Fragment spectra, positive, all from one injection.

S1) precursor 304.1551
103.0577   13
105.0709   7 [C8H9+]
117.0574   6
118.0614   8
120.9611   7
120.9952   6
146.0602   9 [C9H8NO+]
147.0221   19
147.0664   8 [C6H11O4+]
148.0692   7
149.0839   10
153.9928   19
156.0231   8
156.0799   10 [C11H10N+]
156.9806   15
161.0887   7
162.0914   10 [C10H12NO+]
172.0446   6
175.0627   14
177.0772   6
183.0106   12
185.1120   6
188.0666   13
189.0764   7
190.0872   16 [C11H12NO2+]
191.0226   21
200.0233   20
206.0455   31 [C10H8NO4+ loss of C7H14]
215.0506   31
216.0676   14 [C12H10NO3+ loss of C5H12O]
218.0456   5 [C11H8NO4+ loss of C6H14]
227.0521   14
233.0665   6
236.0484   18
243.0658   21
248.0923   100 [C13H14NO4+ loss of C4H8]
Call: Tentative composition C17H22NO4+. tR 3.4 min.
Possible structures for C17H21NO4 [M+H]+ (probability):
  Preskimmianine, COc1ccc2c(OC)c(CC=C(C)C)c(=O)[nH]c2c1OC 0.22
  not listed 0.78

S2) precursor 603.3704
84.0817   17 [C5H10N+]
85.0858   8
86.0978   10 [C5H12N+]
100.0409   15 [C4H6NO2+]
102.0914   39 [C5H12NO+]
112.0400   7 [C5H6NO2+]
120.0826   6 [C8H10N+]
137.1040   5
144.1020   43 [C7H14NO2+]
154.0871   11 [C8H12NO2+]
165.1014   10 [C9H13N2O+]
166.0882   18 [C9H12NO2+]
183.1201   6
184.0975   32 [C9H14NO3+]
201.1231   91 [C9H17N2O3+]
202.0754   5
202.1195   6 [C8H16N3O3+]
207.0945   6
243.1324   100
244.1376   12
272.0716   6
273.0942   8
283.1265   18
284.1381   6
301.1322   20
302.1459   7
304.1403   6
361.2469   66
401.2387   15
443.2515   42
460.2733   5
485.2673   7 [C21H37N6O7+]
501.2529   24 [C22H37N4O9+]
502.2549   12
570.3039   6
603.3713   19 [precursor]
Call: [M+H]+ of C27H50N6O9; probably CC(=O)NCCCCCN(O)C(=O)CCC(=O)NCCCCCN(O)C(=O)CCC(=O)NCCCCCN(O)C(C)=O or a near isomer. tR 2.2 min.
Possible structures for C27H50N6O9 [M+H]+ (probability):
  CC(=O)NCCCCCN(O)C(=O)CCC(=O)NCCCCCN(O)C(=O)CCC(=O)NCCCCCN(O)C(C)=O 0.45
  CC(=O)NCCCCCN(O)C(=O)CCC(=O)NC(C)(C)C(C)N(O)C(=O)CCC(=O)NC(C)C(C)(C)N(O)C(C)=O 0.04
  not listed 0.51

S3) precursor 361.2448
84.0812   9 [C5H10N+]
85.0875   9
88.0372   8
100.0389   9 [C4H6NO2+]
102.0904   56 [C5H12NO+]
138.0900   4
144.1017   42 [C7H14NO2+ (piece *CCCCCN(O)C(C)=O)]
145.1035   4
154.0872   5 [C8H12NO2+]
165.1041   6 [C9H13N2O+]
168.1019   5 [C9H14NO2+]
201.1233   58 [C9H17N2O3+]
202.1259   7
243.1328   100 [C11H19N2O4+ (piece *C(=O)CCC(=O)NCCCCCN(O)C(C)=O)]
244.1348   9
361.2426   56 [precursor]
Call: [M+H]+ of C16H32N4O5, probably CC(=O)N(O)CCCCCNC(=O)CCC(=O)N(O)CCCCCN. tR 1.6 min.
Possible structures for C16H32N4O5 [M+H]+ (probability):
  CC(=O)N(O)CCCCCNC(=O)CCC(=O)N(O)CCCCCN 0.73
  not listed 0.27

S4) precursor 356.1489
91.0540   8 [C7H7+]
111.0477   8
167.0985   5
170.9967   5
184.0742   4 [C12H10NO+]
199.0162   4
199.0541   4
214.0780   4
239.0663   4
242.0788   4 [C14H12NO3+]
255.0995   5 [C16H15O3+]
257.0650   7
258.0754   6 [C14H12NO4+ loss of C6H10O]
266.0780   5
267.0561   10
268.0643   9
270.0677   6
271.0804   4
272.0398   5
272.0801   4
282.0737   23 [C16H12NO4+ loss of C4H10O]
283.0770   10
284.0960   4
285.0569   7
285.1018   6
300.0876   13 [C16H14NO5+ loss of C4H8]
303.2226   3
308.0900   16 [C18H14NO4+ loss of C2H8O]
310.1093   9 [C18H16NO4+ loss of C2H6O]
322.0959   8
325.1192   4
326.0996   7 [C18H16NO5+ loss of C2H6]
338.1434   7
340.1208   8 [C19H18NO5+ loss of CH4]
341.1259   20
356.1488   100 [precursor]
Call: Tentative composition C20H22NO5+. tR 3.4 min.

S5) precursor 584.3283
84.0796   18 [C5H10N+]
85.0638   24 [C5H9O+]
95.0609   5 [C5H7N2+]
100.0386   22 [C4H6NO2+]
110.0609   5 [C6H8NO+]
128.0327   10
138.0882   11 [C3H12N3O3+]
154.0861   9 [C8H12NO2+]
156.1024   6 [C8H14NO2+]
165.1017   11 [C9H13N2O+]
166.0855   100 [C9H12NO2+]
167.0912   12
168.1013   6 [C9H14NO2+]
169.1050   9
181.1082   5
182.0961   6 [C13H12N+]
184.0981   99 [C9H14NO3+]
197.0878   7 [C4H13N4O5+]
201.1230   49 [C9H17N2O3+]
208.1327   5 [C12H18NO2+]
218.1479   5 [C9H20N3O3+]
225.0861   11 [C10H13N2O4+]
283.0949   5
283.1259   23
284.1308   6
287.1503   6
297.0560   5
301.1437   14
365.0645   5
384.2108   11
401.2408   12
419.2506   9
483.2519   12
484.2492   10
501.2529   39 [C22H37N4O9+ loss of C5H9N]
566.3045   10
Call: The ion is C27H46N5O9+. This scan alone may not settle the call. tR 2.2 min.

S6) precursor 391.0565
172.9494   4 [C2H2ClO7+]
192.9611   5
238.0537   4
250.9627   5
263.0070   7
265.0662   5
276.0128   6
283.0139   9 [C16H8ClO3+]
284.0266   6
285.0202   9
287.0125   5 [C15H8ClO4+]
288.0196   9
291.0056   6 [C14H8ClO5+]
292.0097   8
300.0121   5
301.0280   8 [C16H10ClO4+ loss of C3H6O3]
303.0089   12 [C15H8ClO5+ loss of C4H8O2]
304.0130   8
305.0189   9 [C15H10ClO5+ loss of C4H6O2]
312.0180   24
313.9949   6
315.0080   18 [C16H8ClO5+ loss of C3H8O2]
319.0342   9 [C16H12ClO5+ loss of C3H4O2]
329.0215   55 [C17H10ClO5+ loss of C2H6O2]
330.0379   21
331.0381   14 [C17H12ClO5+ loss of C2H4O2]
333.0374   6
339.0182   5
344.0252   5
345.0439   5
347.0352   9 [C17H12ClO6+ loss of C2H4O]
348.0457   6
358.0175   11
373.0496   47 [C19H14ClO6+ loss of H2O]
374.0492   18
391.0578   100 [precursor]
Call: Tentative composition C19H16ClO7+. tR 3.1 min.

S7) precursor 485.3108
71.0501   4 [C4H7O+]
81.0337   6 [C5H5O+]
85.1026   14 [C6H13+]
97.0292   7 [C5H5O2+]
99.0469   6
109.0095   4
109.0336   5
109.1125   8
110.1043   10
115.0971   8
127.0168   11
127.0387   100 [C6H7O3+]
128.0381   7
135.1068   5
137.1342   6 [C10H17+]
138.0634   4
151.1129   4 [C10H15O+]
153.1008   5
178.8240   10
183.0023   4
183.1768   37
197.0786   26 [C10H13O4+]
199.0183   23
215.0899   3
261.1443   5
269.0703   4
284.1718   4
285.1324   16 [C14H21O6+]
397.2679   24
398.2549   5
407.2004   4
Call: Tentative composition C26H45O8+. tR 4.4 min.

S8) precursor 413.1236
215.9840   3
229.0523   4
267.0665   4 [C16H11O4+]
270.0463   7
271.0511   3
279.0406   6
285.0759   3
294.0533   10
295.0599   3
309.0765   5 [C18H13O5+]
313.0714   36 [C17H13O6+]
314.0680   6
319.0516   4
320.0696   7
337.0705   100 [C19H13O6+ loss of C3H8O2]
338.0786   15
377.1039   5 [C22H17O6+ loss of 2 H2O]
395.1117   37 [C22H19O7+ loss of H2O]
396.1098   3
413.1194   4 [precursor]
Call: Tentative composition C22H21O8+. tR 3.4 min.

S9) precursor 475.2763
84.0810   12 [C5H10N+]
85.0892   3
86.0956   6 [C5H12N+]
87.0443   10 [C4H7O2+]
88.0390   5 [C3H6NO2+]
100.0399   8 [C4H6NO2+]
102.0915   49 [C5H12NO+]
115.0390   50 [C5H7O3+]
138.0912   4 [C8H12NO+]
144.1032   24 [C7H14NO2+]
154.0855   6 [C8H12NO2+]
165.0989   9 [C4H13N4O3+]
183.1135   5 [C9H15N2O2+]
184.0981   12 [C9H14NO3+]
201.1224   63 [C9H17N2O3+]
202.1243   4
216.1239   6 [C10H18NO4+]
233.1474   18 [C10H21N2O4+]
243.1337   88 [C11H19N2O4+]
244.1388   14
283.1287   4 [C13H19N2O5+]
315.1559   100
316.1623   6
475.2810   4 [precursor]
Call: [M+H]+ of C21H38N4O8; a weak lead is COC(=O)CCC(=O)NCCCCCN(O)C(=O)CCC(=O)NCCCCCN(O)C(C)=O or something close to it. tR 2.1 min.
Possible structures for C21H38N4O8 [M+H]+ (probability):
  COC(=O)CCC(=O)NCCCCCN(O)C(=O)CCC(=O)NCCCCCN(O)C(C)=O 0.35
  not listed 0.65

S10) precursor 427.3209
71.0859   5 [C5H11+]
83.0879   4
93.0686   6 [C7H9+]
95.0871   4 [C7H11+]
109.1005   5 [C8H13+]
133.0988   5
135.0831   13
143.0849   4 [C11H11+]
145.0653   4 [C10H9O+]
146.0592   5
147.0814   5 [C10H11O+]
149.0925   5
159.0824   6 [C11H11O+]
161.0952   23 [C11H13O+]
171.0744   4
172.1012   4
173.0905   11
174.0703   8
177.0912   5 [C11H13O2+]
189.0901   70 [C12H13O2+]
189.1228   4
190.1048   10
200.0975   7
201.0981   4
201.1282   5 [C14H17O+]
207.1012   11 [C12H15O3+]
227.1561   4
241.1574   5 [C17H21O+]
265.1624   4
268.1699   4
353.2844   100 [C25H37O+ loss of C3H6O2]
354.2425   7
354.2854   9
393.3309   5
409.3098   24 [C28H41O2+ loss of H2O]
410.3131   7
Call: Tentative composition C28H43O3+. tR 4.7 min.

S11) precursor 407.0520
161.1337   8
171.0438   8
257.0453   8
259.0088   9
262.0114   9
270.0105   9
272.0112   9
276.0140   9
284.9962   8
285.0357   10
287.0112   13 [C15H8ClO4+]
288.0325   11
289.0336   9 [C14H9O7+]
299.0121   17 [C16H8ClO4+]
302.0312   9
303.0104   18
304.9940   10
305.0212   33 [C15H10ClO5+]
305.8102   10
314.0106   17
315.0123   11
316.0147   11
317.0240   24 [C16H10ClO5+ loss of C3H6O3]
318.0284   19
319.0131   8
331.0374   12 [C17H12ClO5+ loss of C2H4O3]
333.0580   19 [C16H13O8+ loss of C3H3Cl]
345.0168   15 [C17H10ClO6+ loss of C2H6O2]
349.0499   28 [C17H14ClO6+ loss of C2H2O2]
357.0124   14 [C18H10ClO6+ loss of CH6O2]
361.0487   10 [C18H14ClO6+ loss of CH2O2]
389.0489   37
389.2051   9
390.0513   12
391.0607   19
407.0524   100 [precursor]
Call: Tentative composition C19H16ClO8+. tR 2.9 min.

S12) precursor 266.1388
89.0368   10 [C7H5+]
107.0489   4 [C7H7O+]
117.0317   18 [C8H5O+]
135.0448   31 [C8H7O2+]
145.0292   19 [C9H5O2+]
163.0394   87 [C9H7O3+]
164.0442   6
207.0657   100 [C11H11O4+ loss of C3H9N]
208.0717   6
Call: [M]+ of C14H20NO4; best candidate, uncertain: Caffeoylcholine, C[N+](C)(C)CCOC(=O)C=Cc1ccc(O)c(O)c1. tR 1.6 min.
Possible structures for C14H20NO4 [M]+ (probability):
  Caffeoylcholine, C[N+](C)(C)CCOC(=O)C=Cc1ccc(O)c(O)c1 0.69
  not listed 0.31

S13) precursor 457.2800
81.0691   14 [C6H9+]
83.0470   9
86.1039   12
95.0861   29 [C7H11+]
96.0861   11
109.0303   9 [C6H5O2+]
117.0704   11 [C9H9+]
127.0390   100 [C6H7O3+]
128.9813   8 [C4HO5+]
131.0727   19
141.1304   12
155.1415   29 [C10H19O+]
159.0205   9
161.0150   8
167.0726   19
183.0031   20
188.1477   9
193.0808   11
195.0531   8
197.0830   10 [C10H13O4+]
204.0426   8
217.1902   12
259.0498   9
259.0717   11
261.0960   9 [C11H17O7+]
285.1345   9 [C14H21O6+]
287.1183   8
289.0628   9
299.2000   11
314.2302   12
357.1762   10
369.2237   19 [C20H33O6+ loss of C4H8O2]
373.1567   10
388.6772   11
389.1763   9
457.2831   12 [precursor]
Call: Tentative composition C24H41O8+. tR 4.2 min.

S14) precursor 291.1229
81.0335   3
115.0535   8 [C9H7+]
128.0638   3
146.9628   6
148.0405   4
155.0594   4
156.9605   4
159.0482   7
173.0471   4
185.9466   3
188.0468   3
201.0514   39
203.0376   4
213.0574   6
227.0700   34 [C14H11O3+ loss of C2H8O2]
228.0412   3
228.0757   5
229.0491   100 [C13H9O4+ loss of C3H10O]
229.0840   6 [C14H13O3+ loss of C2H6O2]
230.0547   20
241.0056   3
243.0691   8
259.0980   76 [C15H15O4+ loss of CH4O]
260.1010   18
Call: Tentative composition C16H19O5+. tR 3.0 min.

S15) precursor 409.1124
81.0361   6
121.0294   32 [C7H5O2+]
133.0239   6
147.0573   7
149.0222   8 [C8H5O3+]
151.0385   12 [C8H7O3+]
153.0197   18 [C7H5O4+]
163.0534   7 [C13H7+]
165.0201   46 [C8H5O4+]
177.0181   47 [C9H5O4+]
179.0006   5
183.0338   13
189.0181   7
191.0064   5
191.0316   15 [C10H7O4+]
195.0294   100 [C9H7O5+]
207.0253   7
217.0201   5 [C4H9O10+]
219.0263   19 [C11H7O5+]
220.0382   10
231.0284   63 [C12H7O5+]
239.0665   7
247.0561   5
259.0573   7 [C14H11O5+]
261.0374   29 [C13H9O6+]
263.0658   10
271.0597   24 [C15H11O5+]
272.0680   5
289.0758   40
313.0696   55 [C17H13O6+ loss of C2H8O4]
314.0781   11
315.0712   6
325.0698   34 [C18H13O6+ loss of CH8O4]
337.0721   8 [C19H13O6+ loss of H8O4]
355.0905   13
373.1025   12
Call: [M+H]+ of C19H20O10; best candidate, uncertain: O=C(c1ccc(O)cc1)c1c(O)cc(O)c(C2OC(CO)C(O)C(O)C2O)c1O. Likely class: Organooxygen compounds. tR 1.7 min.
Possible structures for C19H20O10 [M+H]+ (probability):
  O=C(c1ccc(O)cc1)c1c(O)cc(O)c(C2OC(CO)C(O)C(O)C2O)c1O 0.68
  not listed 0.32

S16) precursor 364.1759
107.0466   4
118.9243   3
128.0646   6
147.0451   5 [C9H7O2+]
153.0647   7
153.9573   3
156.0652   3
159.0425   3
161.0182   4
170.0760   3
171.0797   7 [C12H11O+]
175.0363   50
187.0377   8 [C11H7O3+]
189.0251   10
189.0538   4
191.0341   5 [C10H7O4+]
198.0698   6
199.0414   4
202.2567   4
203.0265   3
203.0711   39 [C12H11O3+]
215.0666   8
217.0857   7 [C13H13O3+]
227.0691   69
228.0807   7
245.0794   100 [C14H13O4+]
246.0894   8 [C17H12NO+]
263.0784   4
304.0706   10
329.1387   22 [C19H21O5+ loss of H2O + NH3]
330.1541   5
334.0661   8
Call: C19H26NO6+; most likely C19H22O6 as [M+NH4]+. No structure assigned. Likely class: Coumarins and derivatives. tR 3.5 min.
Possible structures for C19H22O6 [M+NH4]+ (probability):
  CC(C)CC(=O)OC1c2c(ccc3ccc(=O)oc23)OC(C)(C)C1O 0.32
  CC(C)CC(=O)OC1C(O)c2c(ccc3ccc(=O)oc23)OC1(C)C 0.12
  CCC(C)C(=O)OC1C(O)c2c(ccc3ccc(=O)oc23)OC1(C)C 0.05
  CCC(C)C(=O)OC1c2c(ccc3ccc(=O)oc23)OC(C)(C)C1O 0.05
  not listed 0.46

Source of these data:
Mass spectrometer: Maxis II HD Bruker q-TOF
Preparation in this study: Pooled pure compounds per plate column, analysed by LC-ESI-MS/MS on a Maxis II HD Bruker q-TOF in positive mode with one LC method.
Run details: material: 5-methoxy-2,2-dimethylpyrano[3,2-g]chromen-8-one; run type: standard
Title: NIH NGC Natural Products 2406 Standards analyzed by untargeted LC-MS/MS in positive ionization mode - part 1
Tags: Natural Products, NIH, Standards, Spectral libraries, Pure compounds
